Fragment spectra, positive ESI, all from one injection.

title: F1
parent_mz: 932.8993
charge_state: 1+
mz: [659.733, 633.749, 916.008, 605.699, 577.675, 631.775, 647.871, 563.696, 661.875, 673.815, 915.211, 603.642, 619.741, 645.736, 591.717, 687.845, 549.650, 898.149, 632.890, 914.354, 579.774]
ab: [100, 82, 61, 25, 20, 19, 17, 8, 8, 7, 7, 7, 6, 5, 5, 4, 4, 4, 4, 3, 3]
Ion formula C60H118NO5+; adduct and structure open. A better scan would help confirm this. RT = 73.9 min

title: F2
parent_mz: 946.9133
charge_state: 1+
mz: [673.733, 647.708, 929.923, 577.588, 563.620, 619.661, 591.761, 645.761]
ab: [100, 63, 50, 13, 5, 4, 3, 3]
Best ion formula, uncertain: C61H120NO5+. A better scan would help confirm this. RT = 74.1 min

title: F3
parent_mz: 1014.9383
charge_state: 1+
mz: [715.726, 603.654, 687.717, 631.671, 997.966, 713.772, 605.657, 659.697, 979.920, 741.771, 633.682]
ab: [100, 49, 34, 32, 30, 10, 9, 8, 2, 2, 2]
Best ion formula, uncertain: C65H124NO6+. A better scan would help confirm this. RT = 73.6 min

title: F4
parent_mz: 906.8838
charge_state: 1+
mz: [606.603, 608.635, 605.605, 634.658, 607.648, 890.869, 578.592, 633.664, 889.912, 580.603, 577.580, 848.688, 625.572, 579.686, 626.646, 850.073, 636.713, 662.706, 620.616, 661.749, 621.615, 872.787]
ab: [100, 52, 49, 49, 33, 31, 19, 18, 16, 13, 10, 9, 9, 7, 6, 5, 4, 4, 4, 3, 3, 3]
Best ion formula, uncertain: C58H116NO5+. A better scan would help confirm this. RT = 74.0 min

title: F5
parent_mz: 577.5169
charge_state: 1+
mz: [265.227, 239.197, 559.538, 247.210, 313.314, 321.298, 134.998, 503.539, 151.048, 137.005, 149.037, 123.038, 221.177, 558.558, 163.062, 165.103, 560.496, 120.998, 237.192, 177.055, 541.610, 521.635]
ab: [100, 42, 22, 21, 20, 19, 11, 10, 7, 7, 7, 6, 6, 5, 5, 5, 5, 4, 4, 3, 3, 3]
Best ion formula, uncertain: C37H69O4+. A better scan would help confirm this. RT = 73.8 min

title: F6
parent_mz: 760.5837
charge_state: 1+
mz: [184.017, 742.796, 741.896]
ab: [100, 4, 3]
Ion formula C42H83NO8P+; adduct and structure open. A better scan would help confirm this. RT = 73.9 min

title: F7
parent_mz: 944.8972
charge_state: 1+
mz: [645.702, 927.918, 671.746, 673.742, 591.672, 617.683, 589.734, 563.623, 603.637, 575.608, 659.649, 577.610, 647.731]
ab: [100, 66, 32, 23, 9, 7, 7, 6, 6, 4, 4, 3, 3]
Best ion formula, uncertain: C61H118NO5+. A better scan would help confirm this. RT = 73.6 min

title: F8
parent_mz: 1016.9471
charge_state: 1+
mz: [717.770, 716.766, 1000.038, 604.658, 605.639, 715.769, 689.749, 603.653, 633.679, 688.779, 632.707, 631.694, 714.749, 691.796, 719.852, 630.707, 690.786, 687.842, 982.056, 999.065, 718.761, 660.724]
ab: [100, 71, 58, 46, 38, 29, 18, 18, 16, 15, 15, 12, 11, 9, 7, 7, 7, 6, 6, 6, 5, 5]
Best ion formula, uncertain: C65H124NO6+. What was isolated is the M+2 isotope of that ion. RT = 73.8 min

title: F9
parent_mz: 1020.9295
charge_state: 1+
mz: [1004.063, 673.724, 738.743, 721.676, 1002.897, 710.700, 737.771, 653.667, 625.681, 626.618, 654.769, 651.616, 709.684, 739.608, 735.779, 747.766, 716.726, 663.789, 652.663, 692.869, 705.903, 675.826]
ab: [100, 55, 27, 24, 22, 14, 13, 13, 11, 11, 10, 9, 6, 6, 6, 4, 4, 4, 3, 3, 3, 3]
Best ion formula, uncertain: C67H122NO5+. A better scan would help confirm this. RT = 73.6 min

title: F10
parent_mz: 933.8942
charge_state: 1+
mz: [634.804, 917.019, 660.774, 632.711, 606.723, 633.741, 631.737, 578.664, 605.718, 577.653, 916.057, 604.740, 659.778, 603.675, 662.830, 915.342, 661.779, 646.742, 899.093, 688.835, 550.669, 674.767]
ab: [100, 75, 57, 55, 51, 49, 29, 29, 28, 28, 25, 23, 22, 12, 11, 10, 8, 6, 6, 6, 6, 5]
Best ion formula, uncertain: C59H117N2O5+. A better scan would help confirm this. RT = 73.7 min

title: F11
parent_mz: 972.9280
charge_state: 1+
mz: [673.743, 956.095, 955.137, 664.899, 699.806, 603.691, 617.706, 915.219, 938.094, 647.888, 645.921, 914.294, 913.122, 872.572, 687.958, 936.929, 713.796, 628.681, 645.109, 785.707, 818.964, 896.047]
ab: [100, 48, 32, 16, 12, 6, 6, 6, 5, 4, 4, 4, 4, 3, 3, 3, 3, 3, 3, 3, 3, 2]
Best ion formula, uncertain: C63H122NO5+. A better scan would help confirm this. RT = 74.1 min

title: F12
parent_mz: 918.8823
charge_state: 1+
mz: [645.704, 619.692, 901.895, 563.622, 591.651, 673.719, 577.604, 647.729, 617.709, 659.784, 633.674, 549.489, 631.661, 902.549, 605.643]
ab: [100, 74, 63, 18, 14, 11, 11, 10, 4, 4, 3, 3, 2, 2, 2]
Best ion formula, uncertain: C59H116NO5+. A better scan would help confirm this. RT = 73.5 min

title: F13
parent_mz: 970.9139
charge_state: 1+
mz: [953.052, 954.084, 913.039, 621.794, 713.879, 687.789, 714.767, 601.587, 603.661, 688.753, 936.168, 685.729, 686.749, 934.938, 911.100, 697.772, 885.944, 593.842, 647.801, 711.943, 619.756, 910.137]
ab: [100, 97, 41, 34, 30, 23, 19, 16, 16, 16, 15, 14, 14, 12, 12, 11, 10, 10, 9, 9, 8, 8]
Best ion formula, uncertain: C63H120NO5+. A better scan would help confirm this. RT = 73.9 min

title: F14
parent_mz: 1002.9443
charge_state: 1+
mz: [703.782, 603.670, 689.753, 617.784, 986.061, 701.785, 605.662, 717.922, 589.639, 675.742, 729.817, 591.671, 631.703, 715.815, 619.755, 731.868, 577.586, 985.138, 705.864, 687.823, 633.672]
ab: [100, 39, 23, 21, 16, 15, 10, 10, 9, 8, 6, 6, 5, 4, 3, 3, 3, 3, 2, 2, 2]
Best ion formula, uncertain: C64H124NO6+. A better scan would help confirm this. RT = 74.1 min

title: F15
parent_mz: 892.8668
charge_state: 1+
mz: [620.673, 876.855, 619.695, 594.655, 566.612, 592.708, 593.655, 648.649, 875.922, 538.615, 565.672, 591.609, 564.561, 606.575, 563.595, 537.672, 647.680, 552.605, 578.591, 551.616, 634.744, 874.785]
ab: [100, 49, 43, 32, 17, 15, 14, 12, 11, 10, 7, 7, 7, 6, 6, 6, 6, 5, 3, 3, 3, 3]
Best ion formula, uncertain: C57H114NO5+. RT = 73.5 min

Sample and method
Organism: Homo sapiens
Instrument: LTQ Orbitrap Velos
Material: Calu-3 2B4 cells
Time: 7 hours
Method: lipidomics, positive mode
Treatment: MERS-CoV delta16 mutant infection
Project: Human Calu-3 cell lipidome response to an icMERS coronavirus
